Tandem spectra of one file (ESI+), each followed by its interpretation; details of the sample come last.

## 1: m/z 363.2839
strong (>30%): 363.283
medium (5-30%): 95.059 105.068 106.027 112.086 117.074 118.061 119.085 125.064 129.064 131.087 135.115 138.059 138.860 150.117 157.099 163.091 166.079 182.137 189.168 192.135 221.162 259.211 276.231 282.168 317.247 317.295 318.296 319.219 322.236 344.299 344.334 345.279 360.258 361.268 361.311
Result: Low-mass fragments fit 131.087 C10H11+. RT = 445 s

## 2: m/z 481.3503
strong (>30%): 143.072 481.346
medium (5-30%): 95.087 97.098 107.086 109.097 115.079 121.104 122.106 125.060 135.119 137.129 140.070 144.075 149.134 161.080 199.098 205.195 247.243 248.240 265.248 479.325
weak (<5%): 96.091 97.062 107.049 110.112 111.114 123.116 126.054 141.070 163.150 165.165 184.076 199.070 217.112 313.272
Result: Low-mass fragments fit 107.086 C8H11+, 95.087 C7H11+. RT = 450 s

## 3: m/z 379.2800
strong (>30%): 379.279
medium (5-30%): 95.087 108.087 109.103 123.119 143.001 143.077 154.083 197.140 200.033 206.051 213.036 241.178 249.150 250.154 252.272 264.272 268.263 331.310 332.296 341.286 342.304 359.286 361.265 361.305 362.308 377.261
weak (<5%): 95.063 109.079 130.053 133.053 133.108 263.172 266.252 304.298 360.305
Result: Low-mass fragments fit 123.119 C9H15+, 109.103 C8H13+. RT = 454 s

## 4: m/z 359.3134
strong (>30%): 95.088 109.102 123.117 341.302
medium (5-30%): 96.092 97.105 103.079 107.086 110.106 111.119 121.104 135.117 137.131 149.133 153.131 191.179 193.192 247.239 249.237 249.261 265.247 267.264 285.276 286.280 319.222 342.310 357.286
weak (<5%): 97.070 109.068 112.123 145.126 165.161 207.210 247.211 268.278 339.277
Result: Composition C21H43O4+; not identified further. A better scan would help confirm this. RT = 458 s

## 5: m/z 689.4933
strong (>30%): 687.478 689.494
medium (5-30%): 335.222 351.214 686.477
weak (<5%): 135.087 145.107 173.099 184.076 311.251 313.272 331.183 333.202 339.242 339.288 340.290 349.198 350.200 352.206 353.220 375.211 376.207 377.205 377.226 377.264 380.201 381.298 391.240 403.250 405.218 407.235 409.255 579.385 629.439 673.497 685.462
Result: Ion formula probably C39H70NaO8+. RT = 465 s

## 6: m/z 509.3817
strong (>30%): 97.104 107.087 [C8H11+] 125.098 [C8H13O+] 189.112 [C9H17O4+] 227.130 507.341
medium (5-30%): 95.085 [C7H11+] 101.097 [C6H13O+] 105.071 [C8H9+] 109.102 [C8H13+] 111.121 121.103 135.082 [C9H11O+] 135.116 [C10H15+] 149.135 163.149 [C12H19+] 165.169 167.064 169.046 171.068 171.101 [C9H15O3+] 172.106 184.066 190.109 195.108 228.128 229.146 247.239 257.137 [C13H21O5+] 265.253 [C18H33O+] 313.275 [C19H37O3+] 339.289 [C21H39O3+] 341.301 493.365 506.332 506.355
Result: Ion formula probably C30H53O6+. RT = 465 s

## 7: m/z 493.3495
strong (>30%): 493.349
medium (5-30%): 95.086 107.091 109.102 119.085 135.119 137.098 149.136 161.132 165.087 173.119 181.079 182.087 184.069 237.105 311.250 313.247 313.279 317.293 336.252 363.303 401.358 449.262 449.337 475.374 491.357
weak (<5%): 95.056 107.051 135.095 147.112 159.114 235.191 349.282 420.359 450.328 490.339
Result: Low-mass fragments fit 147.112 C6H15N2O2+, 137.098 C9H13O+, 109.102 C8H13+, 95.086 C7H11+. RT = 471 s

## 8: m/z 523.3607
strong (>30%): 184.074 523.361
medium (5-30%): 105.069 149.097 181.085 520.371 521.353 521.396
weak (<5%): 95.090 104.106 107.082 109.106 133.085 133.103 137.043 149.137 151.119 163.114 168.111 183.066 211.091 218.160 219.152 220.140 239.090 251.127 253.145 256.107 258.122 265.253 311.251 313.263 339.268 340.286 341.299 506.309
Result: Low-mass fragments fit 149.097 C10H13O+, 104.106 C5H14NO+. RT = 472 s

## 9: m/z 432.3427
strong (>30%): 390.297 [C24H40NO3+ loss of C3H6] 432.344 [precursor]
medium (5-30%): 120.083 166.089 391.298
weak (<5%): 120.049 121.085 123.077 128.990 132.081 [C9H10N+] 132.105 135.041 154.090 277.217 332.141 388.262 388.298 392.316 412.389 413.370
Result: Tentatively N-Stearoyl phenylalanine, CCCCCCCCCCCCCCCCCC(=O)NC(Cc1ccccc1)C(=O)O or a related isomer (C27H45NO3, [M+H]+). Likely class: Carboxylic acids and derivatives. A better scan would help confirm this. RT = 476 s.
Chance of each structure for C27H45NO3 [M+H]+: N-Stearoyl phenylalanine, CCCCCCCCCCCCCCCCCC(=O)NC(Cc1ccccc1)C(=O)O (0.51) | something else (0.49)

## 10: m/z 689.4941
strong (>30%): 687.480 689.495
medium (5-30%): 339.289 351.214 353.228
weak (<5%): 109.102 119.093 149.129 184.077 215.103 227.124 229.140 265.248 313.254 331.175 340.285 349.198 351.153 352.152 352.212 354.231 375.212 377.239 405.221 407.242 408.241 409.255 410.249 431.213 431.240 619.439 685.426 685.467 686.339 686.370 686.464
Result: Ion formula probably C39H70NaO8+. RT = 476 s

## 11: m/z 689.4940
strong (>30%): 687.479 689.495 [precursor]
medium (5-30%): 339.288 351.214 353.229 409.253 [C21H38NaO6+]
weak (<5%): 227.127 229.142 269.173 313.271 340.292 349.192 352.216 354.231 375.212 377.225 405.224 407.240 408.243 410.259 431.235 493.392 533.388 686.464
Result: Ion formula probably C39H70NaO8+. RT = 477 s.
Chance of each structure for C39H70O8 [M+Na]+: CCCCCCCCCCCCCCCC(=O)OCC(CO)OC(=O)CCCC=CCC1C(O)CC(O)C1C=CC(O)CCCCC (0.05) | CCCCCCCCCCCCCCCCCC(=O)OCC(O)COC(=O)CC=CCC1C(O)CC(O)C1C=CC(O)CCCCC (0.04) | CCCCCCCCCCCCCCCCCC(=O)OC(CO)COC(=O)CC=CCC1C(O)CC(O)C1C=CC(O)CCCCC (0.04) | CCCCCCCCCCCCCCCC(=O)OC(CO)COC(=O)CCCC=CCC1C(O)CC(O)C1C=CC(O)CCCCC (0.04) | something else (0.83)

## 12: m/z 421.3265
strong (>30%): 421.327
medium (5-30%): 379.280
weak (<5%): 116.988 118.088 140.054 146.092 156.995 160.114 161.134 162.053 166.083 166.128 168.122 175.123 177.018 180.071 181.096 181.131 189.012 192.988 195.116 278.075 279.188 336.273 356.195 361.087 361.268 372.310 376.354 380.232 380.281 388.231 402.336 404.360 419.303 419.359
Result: Losses from the precursor: C3H6 to 379.280. Low-mass fragments fit 118.088 C5H12NO2+. RT = 478 s

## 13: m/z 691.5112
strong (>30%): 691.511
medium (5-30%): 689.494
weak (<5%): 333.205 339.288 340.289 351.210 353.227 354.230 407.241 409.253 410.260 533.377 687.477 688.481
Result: Ion formula probably C39H72NaO8+. A better scan would help confirm this. RT = 480 s

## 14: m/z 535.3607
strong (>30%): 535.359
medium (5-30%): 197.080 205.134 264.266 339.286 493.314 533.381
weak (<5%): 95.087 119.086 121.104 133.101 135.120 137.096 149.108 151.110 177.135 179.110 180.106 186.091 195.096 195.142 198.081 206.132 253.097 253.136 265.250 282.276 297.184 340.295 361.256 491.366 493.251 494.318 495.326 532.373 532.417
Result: Losses from the precursor: C3H6 to 493.314. Low-mass fragments fit 119.086 C9H11+, 95.087 C7H11+. RT = 486 s

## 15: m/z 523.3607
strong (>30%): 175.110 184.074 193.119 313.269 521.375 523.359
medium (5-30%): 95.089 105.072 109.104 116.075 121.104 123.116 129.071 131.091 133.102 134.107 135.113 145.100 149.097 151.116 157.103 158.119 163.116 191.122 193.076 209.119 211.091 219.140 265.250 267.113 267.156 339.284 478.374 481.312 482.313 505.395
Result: Low-mass fragments fit 158.119 C8H16NO2+, 149.097 C10H13O+, 133.102 C10H13+. RT = 490 s

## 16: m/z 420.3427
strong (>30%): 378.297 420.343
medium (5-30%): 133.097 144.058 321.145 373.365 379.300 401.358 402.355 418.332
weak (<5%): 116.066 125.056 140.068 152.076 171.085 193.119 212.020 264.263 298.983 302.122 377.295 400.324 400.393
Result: A weak lead: Cer 24:1;O2, C24H47NO3, [M+Na]+. RT = 490 s

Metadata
Source given for the study: animalia
MS platform: maXis
Preparation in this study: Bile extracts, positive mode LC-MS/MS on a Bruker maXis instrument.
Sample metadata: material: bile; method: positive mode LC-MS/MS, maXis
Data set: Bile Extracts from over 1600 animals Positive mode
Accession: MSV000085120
